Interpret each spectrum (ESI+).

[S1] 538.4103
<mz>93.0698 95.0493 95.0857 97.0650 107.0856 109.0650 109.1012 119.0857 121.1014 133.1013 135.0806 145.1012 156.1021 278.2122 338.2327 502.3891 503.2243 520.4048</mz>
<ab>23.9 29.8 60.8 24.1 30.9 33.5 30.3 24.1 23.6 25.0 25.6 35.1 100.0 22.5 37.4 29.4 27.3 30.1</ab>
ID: C31H56NO6+; most likely C31H55NO6 as [M+H]+. No structure assigned. (p = 0.71). Retention 450 s.
Peaks: 502.3891: C31H52NO4+; 338.2327: C19H32NO4+; 278.2122: C17H28NO2+; 156.1021: C8H14NO2+; 145.1012: C11H13+; 135.0806: C9H11O+; 133.1013: C10H13+; 121.1014: C9H13+; 119.0857: C9H11+; 109.1012: C8H13+; 109.0650: C7H9O+; 107.0856: C8H11+; 97.0650: C6H9O+; 95.0857: C7H11+; 95.0493: C6H7O+; 93.0698: C7H9+

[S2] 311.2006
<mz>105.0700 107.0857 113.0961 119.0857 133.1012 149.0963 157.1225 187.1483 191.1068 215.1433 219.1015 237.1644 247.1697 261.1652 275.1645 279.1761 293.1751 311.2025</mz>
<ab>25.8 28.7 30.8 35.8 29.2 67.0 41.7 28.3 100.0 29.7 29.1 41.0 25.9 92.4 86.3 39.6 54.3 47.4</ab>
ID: Best ion formula, uncertain: C21H27O2+. (p = 0.85). Retention 453 s.
Peaks: 311.2025: C21H27O2+ precursor; 247.1697: C16H23O2+; 237.1644: C18H21+; 215.1433: C15H19O+; 191.1068: C12H15O2+; 187.1483: C14H19+; 157.1225: C9H17O2+; 149.0963: C10H13O+; 133.1012: C10H13+; 119.0857: C9H11+; 113.0961: C7H13O+; 107.0857: C8H11+; 105.0700: C8H9+

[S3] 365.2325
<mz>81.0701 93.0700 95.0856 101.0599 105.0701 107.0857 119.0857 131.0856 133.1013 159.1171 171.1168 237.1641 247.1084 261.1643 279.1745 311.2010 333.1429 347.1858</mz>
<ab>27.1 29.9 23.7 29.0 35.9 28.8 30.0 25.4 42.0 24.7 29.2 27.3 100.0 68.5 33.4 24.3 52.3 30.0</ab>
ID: C21H33O5+; most likely C21H32O5 as [M+H]+. No structure assigned. (p = 0.85). Retention 453 s.
Peaks: 311.2010: C21H27O2+; 279.1745: C20H23O+; 261.1643: C20H21+; 237.1641: C18H21+; 171.1168: C13H15+; 159.1171: C12H15+; 133.1013: C10H13+; 131.0856: C10H11+; 119.0857: C9H11+; 107.0857: C8H11+; 105.0701: C8H9+; 101.0599: C5H9O2+; 95.0856: C7H11+; 93.0700: C7H9+; 81.0701: C6H9+

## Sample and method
Source given for the study: Ocean Environmental Samples
Instrument: Q Exactive
Study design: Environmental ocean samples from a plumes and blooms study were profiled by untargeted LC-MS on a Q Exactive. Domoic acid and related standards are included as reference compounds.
This injection: method: Q Exactive LC-MS
Dataset: 220420 PlumesBlooms EnvMetabOrbi
Accession: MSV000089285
